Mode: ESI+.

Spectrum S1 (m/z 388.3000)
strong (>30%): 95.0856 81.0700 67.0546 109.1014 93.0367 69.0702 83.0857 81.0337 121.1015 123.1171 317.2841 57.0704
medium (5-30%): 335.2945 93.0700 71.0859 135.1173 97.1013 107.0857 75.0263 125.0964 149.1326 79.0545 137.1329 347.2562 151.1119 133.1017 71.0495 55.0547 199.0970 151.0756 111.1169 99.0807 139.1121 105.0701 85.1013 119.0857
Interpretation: Tentative composition C22H43ClNO2+. RT = 5.5 min.
Peak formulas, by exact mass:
- 55.0547 C4H7+
- 57.0704 C4H9+
- 67.0546 C5H7+
- 69.0702 C5H9+
- 71.0495 C4H7O+
- 71.0859 C5H11+
- 79.0545 C6H7+
- 81.0337 C5H5O+
- 81.0700 C6H9+
- 83.0857 C6H11+
- 85.1013 C6H13+
- 93.0700 C7H9+
- 95.0856 C7H11+
- 97.1013 C7H13+
- 99.0807 C6H11O+
- 105.0701 C8H9+
- 107.0857 C8H11+
- 109.1014 C8H13+
- 111.1169 C8H15+
- 119.0857 C9H11+
- 121.1015 C9H13+
- 123.1171 C9H15+
- 125.0964 C8H13O+
- 133.1017 C10H13+
- 135.1173 C10H15+
- 137.1329 C10H17+
- 139.1121 C9H15O+
- 149.1326 C11H17+
- 151.1119 C10H15O+

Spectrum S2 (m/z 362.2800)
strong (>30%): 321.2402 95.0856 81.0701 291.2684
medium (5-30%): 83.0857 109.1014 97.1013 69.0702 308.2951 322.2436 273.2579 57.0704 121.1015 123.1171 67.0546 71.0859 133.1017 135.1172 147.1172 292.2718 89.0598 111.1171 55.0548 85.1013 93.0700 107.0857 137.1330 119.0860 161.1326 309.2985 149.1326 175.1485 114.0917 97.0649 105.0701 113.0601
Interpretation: By mass alone: 161.1326 C12H17+, 149.1326 C11H17+, 147.1172 C11H15+, 137.1330 C10H17+, 135.1172 C10H15+, 133.1017 C10H13+, 123.1171 C9H15+, 121.1015 C9H13+, 119.0860 C9H11+, 114.0917 C6H12NO+, 113.0601 C6H9O2+, 111.1171 C8H15+, 109.1014 C8H13+, 107.0857 C8H11+, 105.0701 C8H9+, 97.1013 C7H13+, 97.0649 C6H9O+, 95.0856 C7H11+, 93.0700 C7H9+, 89.0598 C4H9O2+, 85.1013 C6H13+, 83.0857 C6H11+, 81.0701 C6H9+, 71.0859 C5H11+, 69.0702 C5H9+, 67.0546 C5H7+, 57.0704 C4H9+, 55.0548 C4H7+. RT = 5.4 min

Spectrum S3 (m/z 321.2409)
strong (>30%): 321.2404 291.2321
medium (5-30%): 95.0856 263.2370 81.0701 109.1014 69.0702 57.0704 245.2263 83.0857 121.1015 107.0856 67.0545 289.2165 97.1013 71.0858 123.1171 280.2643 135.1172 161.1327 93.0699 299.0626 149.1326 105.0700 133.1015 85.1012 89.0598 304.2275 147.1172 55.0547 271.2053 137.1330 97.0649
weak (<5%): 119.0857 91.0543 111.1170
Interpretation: Tentative composition C18H34NaO3+. This ion alone may not settle the call. RT = 5.6 min.
Peak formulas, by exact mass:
- 55.0547 C4H7+
- 57.0704 C4H9+
- 67.0545 C5H7+
- 69.0702 C5H9+
- 71.0858 C5H11+
- 81.0701 C6H9+
- 83.0857 C6H11+
- 85.1012 C6H13+
- 91.0543 C7H7+
- 93.0699 C7H9+
- 95.0856 C7H11+
- 97.0649 C6H9O+
- 97.1013 C7H13+
- 105.0700 C8H9+
- 107.0856 C8H11+
- 109.1014 C8H13+
- 111.1170 C8H15+
- 119.0857 C9H11+
- 121.1015 C9H13+
- 123.1171 C9H15+
- 133.1015 C10H13+
- 135.1172 C10H15+
- 137.1330 C10H17+
- 147.1172 C11H15+
- 149.1326 C11H17+
- 161.1327 C12H17+
- 245.2263 C18H29+
- 263.2370 C18H31O+
- 321.2404 precursor

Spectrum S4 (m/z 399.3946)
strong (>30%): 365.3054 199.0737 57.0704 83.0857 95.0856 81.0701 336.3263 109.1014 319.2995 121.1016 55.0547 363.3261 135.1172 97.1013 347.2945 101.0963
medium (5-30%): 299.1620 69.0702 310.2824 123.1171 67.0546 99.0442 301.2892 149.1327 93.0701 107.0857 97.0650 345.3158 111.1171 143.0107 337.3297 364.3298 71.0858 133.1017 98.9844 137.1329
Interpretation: By mass alone: 149.1327 C11H17+, 137.1329 C10H17+, 135.1172 C10H15+, 133.1017 C10H13+, 123.1171 C9H15+, 121.1016 C9H13+, 111.1171 C8H15+, 109.1014 C8H13+, 107.0857 C8H11+, 101.0963 C6H13O+, 99.0442 C5H7O2+, 97.1013 C7H13+, 97.0650 C6H9O+, 95.0856 C7H11+, 93.0701 C7H9+, 83.0857 C6H11+, 81.0701 C6H9+, 71.0858 C5H11+, 69.0702 C5H9+, 67.0546 C5H7+, 57.0704 C4H9+, 55.0547 C4H7+. RT = 5.5 min

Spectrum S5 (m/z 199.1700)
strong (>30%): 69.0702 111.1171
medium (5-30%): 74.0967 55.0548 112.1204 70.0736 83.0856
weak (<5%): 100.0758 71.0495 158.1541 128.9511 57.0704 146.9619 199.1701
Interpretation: C12H23O2+; most likely C12H22O2 as [M+H]+. No structure assigned. RT = 5.5 min.
Peak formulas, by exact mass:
- 55.0548 C4H7+
- 69.0702 C5H9+
- 71.0495 C4H7O+
- 83.0856 C6H11+
- 111.1171 C8H15+
- 199.1701 precursor

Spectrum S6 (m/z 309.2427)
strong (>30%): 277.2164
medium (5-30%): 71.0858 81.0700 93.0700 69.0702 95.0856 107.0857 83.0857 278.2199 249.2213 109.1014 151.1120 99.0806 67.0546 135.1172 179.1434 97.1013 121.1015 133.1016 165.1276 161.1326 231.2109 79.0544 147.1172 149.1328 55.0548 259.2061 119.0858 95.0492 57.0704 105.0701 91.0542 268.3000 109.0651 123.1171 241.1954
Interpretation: Probably FA 18:3;O methyl ester, C19H32O3, as [M+H]+. RT = 5.5 min.
Peak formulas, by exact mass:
- 55.0548 C4H7+
- 57.0704 C4H9+
- 67.0546 C5H7+
- 69.0702 C5H9+
- 71.0858 C5H11+
- 79.0544 C6H7+
- 81.0700 C6H9+
- 83.0857 C6H11+
- 91.0542 C7H7+
- 93.0700 C7H9+
- 95.0492 C6H7O+
- 95.0856 C7H11+
- 97.1013 C7H13+
- 99.0806 C6H11O+
- 105.0701 C8H9+
- 107.0857 C8H11+
- 109.0651 C7H9O+
- 109.1014 C8H13+
- 119.0858 C9H11+
- 121.1015 C9H13+
- 123.1171 C9H15+
- 133.1016 C10H13+
- 135.1172 C10H15+
- 147.1172 C11H15+
- 149.1328 C11H17+
- 151.1120 C10H15O+
- 161.1326 C12H17+
- 165.1276 C11H17O+
- 179.1434 C12H19O+
- 231.2109 C17H27+
- 241.1954 C18H25+
- 249.2213 C17H29O+
- 259.2061 C18H27O+
- 277.2164 C18H29O2+

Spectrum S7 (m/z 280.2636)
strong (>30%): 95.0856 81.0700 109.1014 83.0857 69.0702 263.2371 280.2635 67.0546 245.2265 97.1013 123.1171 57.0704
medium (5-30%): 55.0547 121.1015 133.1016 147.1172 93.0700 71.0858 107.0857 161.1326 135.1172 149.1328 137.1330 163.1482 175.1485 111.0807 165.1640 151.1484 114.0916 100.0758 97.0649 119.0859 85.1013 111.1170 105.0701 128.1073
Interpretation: Tentatively the lipid FA 18:2 amide (C18H33NO, [M+H]+). RT = 5.5 min.
Peak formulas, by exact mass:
- 55.0547 C4H7+
- 57.0704 C4H9+
- 67.0546 C5H7+
- 69.0702 C5H9+
- 71.0858 C5H11+
- 81.0700 C6H9+
- 83.0857 C6H11+
- 85.1013 C6H13+
- 93.0700 C7H9+
- 95.0856 C7H11+
- 97.0649 C6H9O+
- 97.1013 C7H13+
- 100.0758 C5H10NO+
- 105.0701 C8H9+
- 107.0857 C8H11+
- 109.1014 C8H13+
- 111.0807 C7H11O+
- 111.1170 C8H15+
- 114.0916 C6H12NO+
- 119.0859 C9H11+
- 121.1015 C9H13+
- 123.1171 C9H15+
- 128.1073 C7H14NO+
- 133.1016 C10H13+
- 135.1172 C10H15+
- 137.1330 C10H17+
- 147.1172 C11H15+
- 149.1328 C11H17+
- 151.1484 C11H19+
- 163.1482 C12H19+
- 165.1640 C12H21+
- 245.2265 C18H29+
- 263.2371 C18H31O+
- 280.2635 precursor

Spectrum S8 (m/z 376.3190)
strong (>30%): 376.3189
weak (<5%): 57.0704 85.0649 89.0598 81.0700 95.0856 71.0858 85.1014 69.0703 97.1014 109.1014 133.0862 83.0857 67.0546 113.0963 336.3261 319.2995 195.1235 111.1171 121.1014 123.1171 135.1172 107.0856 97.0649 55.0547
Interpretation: Tentative composition C22H43NNaO2+. This ion alone may not settle the call. RT = 5.5 min.
Peak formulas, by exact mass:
- 55.0547 C4H7+
- 57.0704 C4H9+
- 67.0546 C5H7+
- 69.0703 C5H9+
- 71.0858 C5H11+
- 81.0700 C6H9+
- 83.0857 C6H11+
- 85.0649 C5H9O+
- 85.1014 C6H13+
- 95.0856 C7H11+
- 97.0649 C6H9O+
- 97.1014 C7H13+
- 107.0856 C8H11+
- 109.1014 C8H13+
- 111.1171 C8H15+
- 113.0963 C7H13O+
- 121.1014 C9H13+
- 123.1171 C9H15+
- 135.1172 C10H15+
- 319.2995 C22H39O+
- 336.3261 C22H42NO+
- 376.3189 precursor

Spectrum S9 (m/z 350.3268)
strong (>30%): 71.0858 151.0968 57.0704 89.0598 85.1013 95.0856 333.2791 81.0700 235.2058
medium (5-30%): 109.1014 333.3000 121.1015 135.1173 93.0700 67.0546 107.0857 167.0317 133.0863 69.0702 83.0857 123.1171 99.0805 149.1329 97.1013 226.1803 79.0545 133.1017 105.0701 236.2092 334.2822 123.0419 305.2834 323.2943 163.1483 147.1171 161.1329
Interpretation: Tentatively 2-[2-(2-tridecoxyethoxy)ethoxy]ethanol, CCCCCCCCCCCCCOCCOCCOCCO or a related isomer (C19H40O4, [M+NH4]+). RT = 5.5 min.
Chance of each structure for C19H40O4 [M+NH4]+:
- 2-[2-(2-tridecoxyethoxy)ethoxy]ethanol, CCCCCCCCCCCCCOCCOCCOCCO (0.41)
- 2-[2-[2-(11-methyldodecoxy)ethoxy]ethoxy]ethanol, CC(C)CCCCCCCCCCOCCOCCOCCO (0.04)
- something else (0.55)
Peak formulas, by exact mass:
- 57.0704 C4H9+
- 67.0546 C5H7+
- 69.0702 C5H9+
- 71.0858 C5H11+
- 79.0545 C6H7+
- 81.0700 C6H9+
- 83.0857 C6H11+
- 85.1013 C6H13+
- 93.0700 C7H9+
- 95.0856 C7H11+
- 97.1013 C7H13+
- 99.0805 C6H11O+
- 105.0701 C8H9+
- 107.0857 C8H11+
- 109.1014 C8H13+
- 121.1015 C9H13+
- 123.1171 C9H15+
- 133.1017 C10H13+
- 135.1173 C10H15+
- 147.1171 C11H15+
- 149.1329 C11H17+
- 151.0968 C6H15O4+
- 161.1329 C12H17+
- 163.1483 C12H19+
- 333.3000 C19H41O4+

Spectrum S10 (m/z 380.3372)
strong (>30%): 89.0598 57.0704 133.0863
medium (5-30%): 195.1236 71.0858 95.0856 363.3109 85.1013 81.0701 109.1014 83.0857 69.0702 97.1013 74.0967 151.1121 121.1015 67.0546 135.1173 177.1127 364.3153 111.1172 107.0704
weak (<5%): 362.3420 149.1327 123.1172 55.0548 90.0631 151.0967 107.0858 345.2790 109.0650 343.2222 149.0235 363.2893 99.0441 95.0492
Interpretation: Tentatively 3,6,9,12-Tetraoxatetracosan-1-ol, CCCCCCCCCCCCOCCOCCOCCOCCO or a related isomer (C20H42O5, [M+NH4]+). RT = 5.5 min.
Chance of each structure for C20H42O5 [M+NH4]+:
- 3,6,9,12-Tetraoxatetracosan-1-ol, CCCCCCCCCCCCOCCOCCOCCOCCO (0.54)
- something else (0.46)
Peak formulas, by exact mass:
- 55.0548 C4H7+
- 57.0704 C4H9+
- 67.0546 C5H7+
- 69.0702 C5H9+
- 71.0858 C5H11+
- 81.0701 C6H9+
- 83.0857 C6H11+
- 85.1013 C6H13+
- 95.0856 C7H11+
- 97.1013 C7H13+
- 107.0704 C4H11O3+
- 107.0858 C8H11+
- 109.1014 C8H13+
- 111.1172 C8H15+
- 121.1015 C9H13+
- 123.1172 C9H15+
- 135.1173 C10H15+
- 149.1327 C11H17+
- 151.0967 C6H15O4+
- 151.1121 C10H15O+
- 195.1236 C8H19O5+
- 363.3109 C20H43O5+

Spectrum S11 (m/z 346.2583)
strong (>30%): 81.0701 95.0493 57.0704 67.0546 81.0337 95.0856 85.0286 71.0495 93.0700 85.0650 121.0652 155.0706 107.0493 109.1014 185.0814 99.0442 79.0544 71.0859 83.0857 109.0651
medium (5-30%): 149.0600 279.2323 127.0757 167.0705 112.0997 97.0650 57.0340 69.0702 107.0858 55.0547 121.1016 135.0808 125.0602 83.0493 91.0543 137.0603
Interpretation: C18H36NO5+; most likely C18H32O5 as [M+NH4]+. No structure assigned. A better scan would help confirm this. RT = 5.4 min.
Peak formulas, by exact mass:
- 55.0547 C4H7+
- 57.0340 C3H5O+
- 57.0704 C4H9+
- 67.0546 C5H7+
- 69.0702 C5H9+
- 71.0495 C4H7O+
- 71.0859 C5H11+
- 79.0544 C6H7+
- 81.0337 C5H5O+
- 81.0701 C6H9+
- 83.0493 C5H7O+
- 83.0857 C6H11+
- 85.0286 C4H5O2+
- 85.0650 C5H9O+
- 91.0543 C7H7+
- 93.0700 C7H9+
- 95.0493 C6H7O+
- 95.0856 C7H11+
- 97.0650 C6H9O+
- 99.0442 C5H7O2+
- 107.0493 C7H7O+
- 107.0858 C8H11+
- 109.0651 C7H9O+
- 109.1014 C8H13+
- 121.0652 C8H9O+
- 121.1016 C9H13+
- 125.0602 C7H9O2+
- 127.0757 C7H11O2+
- 135.0808 C9H11O+
- 137.0603 C8H9O2+
- 149.0600 C9H9O2+
- 155.0706 C8H11O3+
- 167.0705 C9H11O3+
- 185.0814 C9H13O4+

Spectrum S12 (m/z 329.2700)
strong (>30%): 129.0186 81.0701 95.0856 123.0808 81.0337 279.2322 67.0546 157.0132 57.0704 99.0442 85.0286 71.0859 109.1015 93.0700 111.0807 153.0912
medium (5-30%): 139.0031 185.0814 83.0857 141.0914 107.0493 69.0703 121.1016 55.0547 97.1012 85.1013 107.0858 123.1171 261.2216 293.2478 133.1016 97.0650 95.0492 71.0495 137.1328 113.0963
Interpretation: C19H37O4+; most likely C19H36O4 as [M+H]+. No structure assigned. RT = 5.5 min.
Peak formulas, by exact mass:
- 55.0547 C4H7+
- 57.0704 C4H9+
- 67.0546 C5H7+
- 69.0703 C5H9+
- 71.0495 C4H7O+
- 71.0859 C5H11+
- 81.0337 C5H5O+
- 81.0701 C6H9+
- 83.0857 C6H11+
- 85.0286 C4H5O2+
- 85.1013 C6H13+
- 93.0700 C7H9+
- 95.0492 C6H7O+
- 95.0856 C7H11+
- 97.0650 C6H9O+
- 97.1012 C7H13+
- 99.0442 C5H7O2+
- 107.0493 C7H7O+
- 107.0858 C8H11+
- 109.1015 C8H13+
- 111.0807 C7H11O+
- 113.0963 C7H13O+
- 121.1016 C9H13+
- 123.0808 C8H11O+
- 123.1171 C9H15+
- 133.1016 C10H13+
- 137.1328 C10H17+
- 141.0914 C8H13O2+
- 153.0912 C9H13O2+
- 261.2216 C18H29O+
- 279.2322 C18H31O2+
- 293.2478 C19H33O2+

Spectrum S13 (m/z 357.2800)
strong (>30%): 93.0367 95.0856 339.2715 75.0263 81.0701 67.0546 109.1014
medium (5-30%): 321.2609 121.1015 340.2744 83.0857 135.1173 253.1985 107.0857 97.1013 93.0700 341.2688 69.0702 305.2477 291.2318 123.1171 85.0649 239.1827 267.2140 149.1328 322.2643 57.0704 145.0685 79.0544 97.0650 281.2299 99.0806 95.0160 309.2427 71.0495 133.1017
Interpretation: By mass alone: 149.1328 C11H17+, 135.1173 C10H15+, 133.1017 C10H13+, 123.1171 C9H15+, 121.1015 C9H13+, 109.1014 C8H13+, 107.0857 C8H11+, 99.0806 C6H11O+, 97.1013 C7H13+, 97.0650 C6H9O+, 95.0856 C7H11+, 93.0700 C7H9+, 85.0649 C5H9O+, 83.0857 C6H11+, 81.0701 C6H9+, 79.0544 C6H7+, 71.0495 C4H7O+, 69.0702 C5H9+, 67.0546 C5H7+, 57.0704 C4H9+. RT = 5.4 min

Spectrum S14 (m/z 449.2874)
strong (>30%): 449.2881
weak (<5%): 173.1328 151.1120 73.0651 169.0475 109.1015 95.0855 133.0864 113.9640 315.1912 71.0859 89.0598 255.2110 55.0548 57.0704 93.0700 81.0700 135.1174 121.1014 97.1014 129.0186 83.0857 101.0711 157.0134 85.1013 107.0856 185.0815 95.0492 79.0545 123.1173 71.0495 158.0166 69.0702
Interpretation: Tentative composition C24H42NaO6+. This ion alone may not settle the call. RT = 5.5 min.
Peak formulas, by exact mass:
- 55.0548 C4H7+
- 57.0704 C4H9+
- 69.0702 C5H9+
- 71.0495 C4H7O+
- 71.0859 C5H11+
- 73.0651 C4H9O+
- 79.0545 C6H7+
- 81.0700 C6H9+
- 83.0857 C6H11+
- 85.1013 C6H13+
- 93.0700 C7H9+
- 95.0492 C6H7O+
- 95.0855 C7H11+
- 97.1014 C7H13+
- 107.0856 C8H11+
- 109.1015 C8H13+
- 121.1014 C9H13+
- 123.1173 C9H15+
- 129.0186 C5H5O4+
- 135.1174 C10H15+
- 151.1120 C10H15O+
- 157.0134 C6H5O5+
- 169.0475 C6H10NaO4+
- 173.1328 C13H17+
- 185.0815 C9H13O4+
- 449.2881 precursor

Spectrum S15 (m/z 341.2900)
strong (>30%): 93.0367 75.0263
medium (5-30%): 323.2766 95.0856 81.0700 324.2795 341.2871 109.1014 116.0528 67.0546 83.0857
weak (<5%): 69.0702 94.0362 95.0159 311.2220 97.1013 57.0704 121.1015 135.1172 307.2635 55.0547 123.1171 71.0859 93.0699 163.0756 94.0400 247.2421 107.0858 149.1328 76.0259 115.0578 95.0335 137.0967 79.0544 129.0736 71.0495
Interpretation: By mass alone: 109.1014 C8H13+, 95.0856 C7H11+, 83.0857 C6H11+, 81.0700 C6H9+, 67.0546 C5H7+. RT = 5.4 min

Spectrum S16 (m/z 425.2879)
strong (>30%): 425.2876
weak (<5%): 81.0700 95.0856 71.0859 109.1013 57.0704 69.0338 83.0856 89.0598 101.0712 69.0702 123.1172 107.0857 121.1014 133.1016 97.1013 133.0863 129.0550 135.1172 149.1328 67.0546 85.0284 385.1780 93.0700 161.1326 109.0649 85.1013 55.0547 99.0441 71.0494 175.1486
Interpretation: C22H42NaO6+; most likely C22H42O6 as [M+Na]+. No structure assigned. A better scan would help confirm this. RT = 5.5 min.
Peak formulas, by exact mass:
- 55.0547 C4H7+
- 57.0704 C4H9+
- 67.0546 C5H7+
- 69.0338 C4H5O+
- 69.0702 C5H9+
- 71.0494 C4H7O+
- 71.0859 C5H11+
- 81.0700 C6H9+
- 83.0856 C6H11+
- 85.0284 C4H5O2+
- 85.1013 C6H13+
- 93.0700 C7H9+
- 95.0856 C7H11+
- 97.1013 C7H13+
- 99.0441 C5H7O2+
- 107.0857 C8H11+
- 109.0649 C7H9O+
- 109.1013 C8H13+
- 121.1014 C9H13+
- 123.1172 C9H15+
- 129.0550 C6H9O3+
- 133.1016 C10H13+
- 135.1172 C10H15+
- 149.1328 C11H17+
- 161.1326 C12H17+
- 175.1486 C13H19+
- 425.2876 precursor

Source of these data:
Organism or sample type: Mus musculus
Acquired on: Q Exactive
Sample: time: 10 weeks; material: blood plasma
Project: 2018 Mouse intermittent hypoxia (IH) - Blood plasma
